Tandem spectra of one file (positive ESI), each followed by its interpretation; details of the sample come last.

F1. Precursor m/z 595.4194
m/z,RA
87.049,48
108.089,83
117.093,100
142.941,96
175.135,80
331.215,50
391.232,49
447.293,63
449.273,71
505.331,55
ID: Fragments with one fitting formula: 117.093 C6H13O2+. No formula scored well. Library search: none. RT 573 s.

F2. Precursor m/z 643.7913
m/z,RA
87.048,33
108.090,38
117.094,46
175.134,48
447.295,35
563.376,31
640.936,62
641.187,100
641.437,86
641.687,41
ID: No formula scored well. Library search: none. RT 623 s.

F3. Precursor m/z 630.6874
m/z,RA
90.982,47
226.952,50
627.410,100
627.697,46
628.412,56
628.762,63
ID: Reads as inorganic or metal-containing ion. This scan alone may not settle the call. (p = 0.70). RT 691 s.

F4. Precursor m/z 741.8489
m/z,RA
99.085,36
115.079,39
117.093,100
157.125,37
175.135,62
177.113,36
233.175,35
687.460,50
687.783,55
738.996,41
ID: Fragments with one fitting formula: 157.125 C9H17O2+, 117.093 C6H13O2+. No formula scored well. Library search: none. RT 590 s.

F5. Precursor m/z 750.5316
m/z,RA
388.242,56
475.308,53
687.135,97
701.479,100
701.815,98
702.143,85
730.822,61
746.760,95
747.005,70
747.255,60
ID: Best ion formula, uncertain: C39H77NO10P+. RT 669 s.

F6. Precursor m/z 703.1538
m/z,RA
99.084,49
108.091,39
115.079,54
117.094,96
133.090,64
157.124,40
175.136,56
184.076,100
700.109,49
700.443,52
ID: Reads as siloxane background ion. This scan alone may not settle the call. (p = 0.90). RT 568 s.

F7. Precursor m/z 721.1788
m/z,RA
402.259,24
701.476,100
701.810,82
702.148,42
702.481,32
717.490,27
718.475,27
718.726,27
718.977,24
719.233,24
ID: No formula scored well. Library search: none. RT 678 s.

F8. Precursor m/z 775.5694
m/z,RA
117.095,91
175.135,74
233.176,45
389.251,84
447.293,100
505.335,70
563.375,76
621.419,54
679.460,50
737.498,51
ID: No formula scored well. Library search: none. RT 576 s.

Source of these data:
Instrument: impact
Run details: run type: pooled QC; method: LC-MS C18 positive ESI, maXis Impact
Tags: Chagas, fecal, Trypanosoma cruzi
MassIVE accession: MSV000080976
